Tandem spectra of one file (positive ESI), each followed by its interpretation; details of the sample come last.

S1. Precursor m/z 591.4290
large, over 25%:
411.3648 [C29H47O+] 412.3678
medium, 5 to 25%:
589.4321
small, up to 5%:
413.3706 429.3741
Annotation: Ion C35H59O7+, likely [M+H]+ of C35H58O7; structure open. A better scan would help confirm this. (p = 0.83). Elutes at 8.0 min.
Candidates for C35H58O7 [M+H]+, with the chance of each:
- CCC(CCC(C)C1CCC2C3C(=O)C=C4CC(OC5OC(CO)C(O)C(O)C5O)CCC4(C)C3CCC12C)C(C)C: 0.38
- other: 0.62

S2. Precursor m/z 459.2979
large, over 25%:
127.0392 [C6H7O3+] 199.0240 [C8H7O6+] 457.3539
medium, 5 to 25%:
153.0181 [C7H5O4+] 171.0310 [C7H7O5+] 200.0284 217.0356 [C8H9O7+]
small, up to 5%:
109.0302 125.0240 128.0429 154.0222 157.0134 159.1165 165.0930 181.0135 [C8H5O5+] 218.0393 273.0965 459.3012 [precursor]
Annotation: Ion C24H43O8+, likely [M+H]+ of C24H42O8; structure open. Class: Carboxylic acids and derivatives. A better scan would help confirm this. (p = 0.86). Elutes at 8.3 min.
Candidates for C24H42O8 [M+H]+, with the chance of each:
- tetrabutyl butane-1,2,3,4-tetracarboxylate, CCCCOC(=O)CC(C(=O)OCCCC)C(CC(=O)OCCCC)C(=O)OCCCC: 0.30
- tetrakis(2-methylpropyl) butane-1,2,3,4-tetracarboxylate, CC(C)COC(=O)CC(C(=O)OCC(C)C)C(CC(=O)OCC(C)C)C(=O)OCC(C)C: 0.10
- tetrabutan-2-yl butane-1,2,3,4-tetracarboxylate, CCC(C)OC(=O)CC(C(=O)OC(C)CC)C(CC(=O)OC(C)CC)C(=O)OC(C)CC: 0.04
- tetratert-butyl butane-1,2,3,4-tetracarboxylate, CC(C)(C)OC(=O)CC(C(=O)OC(C)(C)C)C(CC(=O)OC(C)(C)C)C(=O)OC(C)(C)C: 0.03
- other: 0.53

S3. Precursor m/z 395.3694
large, over 25%:
81.0717 [C6H9+] 131.0865 [C10H11+] 133.1020 [C10H13+] 145.1017 [C11H13+] 147.1176 [C11H15+] 157.1020 [C12H13+] 159.1178 [C12H15+] 173.1329 [C13H17+] 395.3698 [precursor]
medium, 5 to 25%:
95.0869 [C7H11+] 105.0709 [C8H9+] 107.0870 [C8H11+] 109.1019 [C8H13+] 117.0707 [C9H9+] 119.0863 [C9H11+] 121.1019 [C9H13+] 123.1177 [C9H15+] 143.0870 [C11H11+] 161.1349 199.1488 [C15H19+] 213.1642 [C16H21+] 255.2118 [C19H27+]
Annotation: Best ion formula, uncertain: C29H47+. Class: Steroids and steroid derivatives. (p = 0.88). Elutes at 7.8 min.
Candidates, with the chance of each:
- Ikshusterol, CCC(CCC(C)C1CCC2C3C(O)C=C4CC(O)CCC4(C)C3CCC12C)C(C)C as [M+H-2H2O]+: 0.19
- Stigmast-4-ene-3,6-diol, CCC(CCC(C)C1CCC2C3CC(O)C4=CC(O)CCC4(C)C3CCC12C)C(C)C as [M+H-2H2O]+: 0.04
- CCC(CCC(C)C1CCC2C3C=CC4=CC=CCC4(C)C3CCC12C)C(C)C as [M+H]+: 0.04
- other: 0.73

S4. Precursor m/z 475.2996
large, over 25%:
251.0474 307.1102 [C16H20O4P+] 363.1735 [C20H28O4P+]
medium, 5 to 25%:
252.0510 308.1140 364.1767 419.2367 [C24H36O4P+ (loss of C4H8)]
small, up to 5%:
89.0245 113.0240 139.0042 145.0855 147.1167 185.0083 269.0574 309.1165 325.1154 365.1815 420.2373 472.3454 472.3663 473.3306 475.3033 [precursor]
Annotation: Ion C28H44O4P+, likely [M+H]+ of C28H43O4P; structure open. Class: Organic phosphoric acids and derivatives. (p = 0.89). Elutes at 8.1 min.
Candidates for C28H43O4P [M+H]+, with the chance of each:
- bis(2,4-ditert-butylphenyl) hydrogen phosphate, CC(C)(C)c1ccc(OP(=O)(O)Oc2ccc(C(C)(C)C)cc2C(C)(C)C)c(C(C)(C)C)c1: 0.30
- bis(2,6-ditert-butylphenyl) hydrogen phosphate, CC(C)(C)c1cccc(C(C)(C)C)c1OP(=O)(O)Oc1c(C(C)(C)C)cccc1C(C)(C)C: 0.07
- CC(C)(C)CC(C)(C)c1ccc(OP(=O)(O)Oc2ccc(C(C)(C)CC(C)(C)C)cc2)cc1: 0.04
- bis(3,5-ditert-butylphenyl) hydrogen phosphate, CC(C)(C)c1cc(OP(=O)(O)Oc2cc(C(C)(C)C)cc(C(C)(C)C)c2)cc(C(C)(C)C)c1: 0.03
- other: 0.56

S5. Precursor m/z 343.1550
large, over 25%:
105.0341 [C7H5O+] 163.0762 [C10H11O2+]
medium, 5 to 25%:
164.0792
small, up to 5%:
106.0371
Annotation: [M+H]+ of C20H22O5; best candidate, uncertain: Di(propylene glycol) dibenzoate, CC(COCC(C)OC(=O)c1ccccc1)OC(=O)c1ccccc1. Class: Benzene and substituted derivatives. (p = 0.61). Elutes at 8.3 min.
Candidates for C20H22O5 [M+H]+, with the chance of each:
- Di(propylene glycol) dibenzoate, CC(COCC(C)OC(=O)c1ccccc1)OC(=O)c1ccccc1: 0.61
- 2-(2-benzoyloxypropoxy)propyl benzoate, CC(COC(=O)c1ccccc1)OCC(C)OC(=O)c1ccccc1: 0.11
- 3-(3-benzoyloxypropoxy)propyl benzoate, O=C(OCCCOCCCOC(=O)c1ccccc1)c1ccccc1: 0.10
- 2-(1-benzoyloxypropan-2-yloxy)propyl benzoate, CC(COC(=O)c1ccccc1)OC(C)COC(=O)c1ccccc1: 0.09
- other: 0.09

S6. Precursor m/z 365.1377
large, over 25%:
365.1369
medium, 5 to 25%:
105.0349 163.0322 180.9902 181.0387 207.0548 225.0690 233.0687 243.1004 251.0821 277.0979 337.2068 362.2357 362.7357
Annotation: Best ion formula, uncertain: C20H22NaO5+. A better scan would help confirm this. Elutes at 7.7 min.

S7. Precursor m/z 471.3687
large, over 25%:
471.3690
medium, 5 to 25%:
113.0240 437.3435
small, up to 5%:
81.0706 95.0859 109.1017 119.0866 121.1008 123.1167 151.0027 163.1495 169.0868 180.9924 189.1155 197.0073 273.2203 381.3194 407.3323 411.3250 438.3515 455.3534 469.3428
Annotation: Best ion formula, uncertain: C27H51O6+. A better scan would help confirm this. Elutes at 8.0 min.

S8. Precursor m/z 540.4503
large, over 25%:
89.0611 117.0913 [C6H13O2+] 133.0865 177.1130
medium, 5 to 25%:
85.1006 [C6H13+] 99.1190 108.0878 111.1167 [C8H15+] 151.1089 175.1334 [C9H19O3+] 197.2286 [C14H29+] 233.1765 [C12H25O4+] 239.1487 [C10H23O6+] 255.1596 [C14H23O4+] 265.1661 [C12H25O6+] 327.2047 [C14H31O8+] 329.3080 389.2522 447.2906 487.3315 523.4232 [C28H59O8+ (loss of NH3)] 524.4323
Annotation: Best ion formula, uncertain: C28H62NO8+. A better scan would help confirm this. (p = 0.65). Elutes at 7.9 min.
Candidates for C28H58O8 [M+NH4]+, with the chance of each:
- CCCCCCCCCCCCCCOCCOCCOCCOCCOCCOCCOCCO: 0.40
- other: 0.60

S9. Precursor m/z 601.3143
large, over 25%:
315.0976 601.3146 [precursor]
medium, 5 to 25%:
179.0683 [C8H12NaO3+] 259.0346 471.1772 [C20H33NaO9P+] 499.2449 527.2399 [C24H41NaO9P+ (loss of C4H10O)] 545.2517 [C24H43NaO10P+ (loss of C4H8)]
small, up to 5%:
177.0302 197.0788 316.1025 371.1233 427.1872 [C19H33NaO7P+] 443.1821 [C19H33NaO8P+] 445.1955 472.1818 500.2494 501.2614 502.2633 528.2439 546.2538 599.4149
Annotation: Ion C28H51NaO10P+, likely [M+Na]+ of C28H51O10P; structure open. A better scan would help confirm this. (p = 0.76). Elutes at 8.2 min.

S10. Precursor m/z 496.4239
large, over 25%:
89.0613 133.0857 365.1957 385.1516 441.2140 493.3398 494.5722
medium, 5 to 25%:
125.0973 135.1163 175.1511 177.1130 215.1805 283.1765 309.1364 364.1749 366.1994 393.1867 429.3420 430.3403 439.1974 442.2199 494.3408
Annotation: Best ion formula, uncertain: C26H58NO7+. A better scan would help confirm this. Some main peaks are unassigned, so the spectrum may be mixed. Elutes at 8.1 min.

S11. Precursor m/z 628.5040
large, over 25%:
89.0611 [C4H9O2+] 133.0869 [C6H13O3+] 177.1138 [C8H17O4+] 325.2002 [C18H29O5+]
medium, 5 to 25%:
71.0877 85.1005 [C6H13+] 113.1342 [C8H17+] 117.0919 [C6H13O2+] 134.0901 197.2283 [C14H29+] 221.1375 [C10H21O5+] 241.2545 [C16H33O+] 265.1655 [C12H25O6+] 285.2805 [C18H37O2+] 326.2072 337.1078 415.2562 [C18H39O10+] 611.4743 [C32H67O10+ (loss of NH3)] 612.4906 625.0322 625.4336 628.5059 [precursor]
Annotation: Best ion formula, uncertain: C32H70NO10+. A better scan would help confirm this. (p = 0.58). Elutes at 8.1 min.
Candidates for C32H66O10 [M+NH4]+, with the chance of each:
- CCCCCCCCCCCCCCOCCOCCOCCOCCOCCOCCOCCOCCOCCO: 0.26
- CCCCCCCCOCCOCCOCCOCCOCCOCCOCCOCCOCCOCCCCCC: 0.03
- CCCCCCCOCCOCCOCCOCCOCCOCCOCCOCCOCCOCCCCCCC: 0.03
- other: 0.68

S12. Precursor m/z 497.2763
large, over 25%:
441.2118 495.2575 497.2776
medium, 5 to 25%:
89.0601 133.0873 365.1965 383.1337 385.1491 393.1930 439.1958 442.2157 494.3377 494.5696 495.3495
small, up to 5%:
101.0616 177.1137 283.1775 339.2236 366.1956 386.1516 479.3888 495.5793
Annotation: Best ion formula, uncertain: C24H41N4O5S+. A better scan would help confirm this. Elutes at 8.1 min.

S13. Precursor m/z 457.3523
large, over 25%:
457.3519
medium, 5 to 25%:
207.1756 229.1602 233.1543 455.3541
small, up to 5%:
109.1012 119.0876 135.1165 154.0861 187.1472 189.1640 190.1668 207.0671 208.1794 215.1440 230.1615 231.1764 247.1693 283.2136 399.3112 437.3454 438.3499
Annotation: Best ion formula, uncertain: C24H50NaO6+. This ion alone may not settle the call. Elutes at 7.6 min.

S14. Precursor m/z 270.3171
large, over 25%:
270.3172 [precursor]
medium, 5 to 25%:
71.0874 [C5H11+] 85.1012 [C6H13+] 229.2193
small, up to 5%:
163.0319
Annotation: Best ion formula, uncertain: C18H40N+. Class: Organonitrogen compounds. A better scan would help confirm this. (p = 0.86). Elutes at 7.7 min.

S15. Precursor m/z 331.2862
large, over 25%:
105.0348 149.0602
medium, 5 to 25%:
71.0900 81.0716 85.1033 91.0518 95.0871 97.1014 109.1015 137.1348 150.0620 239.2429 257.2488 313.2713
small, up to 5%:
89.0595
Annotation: Best ion formula, uncertain: C19H39O4+. A better scan would help confirm this. Elutes at 7.9 min.

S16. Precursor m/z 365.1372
large, over 25%:
365.1375 [precursor]
medium, 5 to 25%:
243.1009
small, up to 5%:
157.1028 [C12H13+] 215.0204
Annotation: Ion C20H22NaO5+, likely [M+Na]+ of C20H22O5; structure open. Class: Benzene and substituted derivatives. A better scan would help confirm this. (p = 0.83). Elutes at 8.2 min.
Candidates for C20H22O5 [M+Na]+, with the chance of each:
- Di(propylene glycol) dibenzoate, CC(COCC(C)OC(=O)c1ccccc1)OC(=O)c1ccccc1: 0.23
- 2-(2-benzoyloxypropoxy)propyl benzoate, CC(COC(=O)c1ccccc1)OCC(C)OC(=O)c1ccccc1: 0.16
- 3-(3-benzoyloxypropoxy)propyl benzoate, O=C(OCCCOCCCOC(=O)c1ccccc1)c1ccccc1: 0.12
- 2-(1-benzoyloxypropan-2-yloxy)propyl benzoate, CC(COC(=O)c1ccccc1)OC(C)COC(=O)c1ccccc1: 0.05
- other: 0.44

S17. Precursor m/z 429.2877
large, over 25%:
125.0973 [C8H13O+] 151.0762 [C9H11O2+] 179.0713 [C10H11O3+] 197.0819 [C10H13O4+] 225.0768 [C11H13O5+] 427.3066 427.3406
medium, 5 to 25%:
107.0887 109.0302 [C6H5O2+] 125.0615 [C7H9O2+] 127.0389 [C6H7O3+] 135.0805 [C9H11O+] 152.0803 161.0588 [C10H9O2+] 180.0746 198.0870 207.0651 [C11H11O4+] 226.0807
small, up to 5%:
81.0726 123.0814 [C8H11O+] 169.0880 [C9H13O3+] 243.0849 [C11H15O6+]
Annotation: Ion C23H41O7+, likely [M+H]+ of C23H40O7; structure open. A better scan would help confirm this. (p = 0.72). Elutes at 7.9 min.

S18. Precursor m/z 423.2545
large, over 25%:
152.9958 [C3H6O5P+] 162.9803 [C4H4O5P+] 180.9910 [C4H6O6P+]
medium, 5 to 25%:
134.9851 [C3H4O4P+] 199.0012
small, up to 5%:
89.0612 133.0869 181.9941 237.0540
Annotation: Best ion formula, uncertain: C20H40O7P+. A better scan would help confirm this. (p = 0.72). Elutes at 7.6 min.
Candidates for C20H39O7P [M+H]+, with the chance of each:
- dibutyl 2-dibutoxyphosphorylbutanedioate, CCCCOC(=O)CC(C(=O)OCCCC)P(=O)(OCCCC)OCCCC: 0.33
- other: 0.67

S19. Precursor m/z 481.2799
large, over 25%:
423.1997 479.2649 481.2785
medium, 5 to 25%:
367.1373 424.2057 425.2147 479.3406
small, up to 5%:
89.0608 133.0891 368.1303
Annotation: Best ion formula, uncertain: C24H42NaO8+. This ion alone may not settle the call. Elutes at 8.3 min.

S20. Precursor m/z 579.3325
large, over 25%:
180.9901 [C4H6O6P+] 235.0004 262.9958
medium, 5 to 25%:
152.9950 [C3H6O5P+] 162.9798 [C4H4O5P+] 199.0005 [C4H8O7P+] 216.9898 [C7H6O6P+] 219.0057 237.0523 244.9849 [C8H6O7P+] 263.9991 319.0591 393.1322 [C16H26O9P+] 449.1955 [C20H34O9P+]
small, up to 5%:
191.0102 236.0040 275.0688 281.0067 291.0630 293.1165 337.0690 375.1219
Annotation: Ion C28H52O10P+, likely [M+H]+ of C28H51O10P; structure open. A better scan would help confirm this. (p = 0.75). Elutes at 8.2 min.
Candidates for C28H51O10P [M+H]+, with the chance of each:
- CCCCOC(=O)CC(C(=O)OCCCC)P(=O)(OCCCC)C(CC(=O)OCCCC)C(=O)OCCCC (in silico): 0.13
- other: 0.87

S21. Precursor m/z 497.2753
large, over 25%:
497.2759 [precursor]
medium, 5 to 25%:
441.2134 [C20H34NaO9+ (loss of C4H8)]
small, up to 5%:
85.1035 89.0614 [C4H9O2+] 133.0871 [C6H13O3+] 177.1144 [C8H17O4+] 261.1079 [C13H18NaO4+] 283.1777 [C12H27O7+] 293.1372 [C14H22NaO5+] 367.1391 [C16H24NaO8+] 367.2103 385.1492 [C16H26NaO9+] 395.2071 396.2104 423.1979 [C20H32NaO8+ (loss of C4H10O)] 442.2128 443.2180 443.3365 494.3475 494.5665 495.3199 495.3652
Annotation: Best ion formula, uncertain: C24H42NaO9+. A better scan would help confirm this. (p = 0.72). Elutes at 7.7 min.

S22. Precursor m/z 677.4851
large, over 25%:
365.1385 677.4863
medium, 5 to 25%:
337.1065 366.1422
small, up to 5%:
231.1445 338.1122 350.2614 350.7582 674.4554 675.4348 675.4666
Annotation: Best ion formula, uncertain: C34H70NaO11+. This ion alone may not settle the call. Elutes at 7.8 min.

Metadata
Source: Homo sapiens
Instrument: maXis
Preparation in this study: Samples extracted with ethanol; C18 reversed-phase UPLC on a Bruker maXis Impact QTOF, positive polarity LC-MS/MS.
Clinical group: healthy late preterm infant
Method: C18 RP-UPLC maXis Impact positive mode
Material: feces
Tags: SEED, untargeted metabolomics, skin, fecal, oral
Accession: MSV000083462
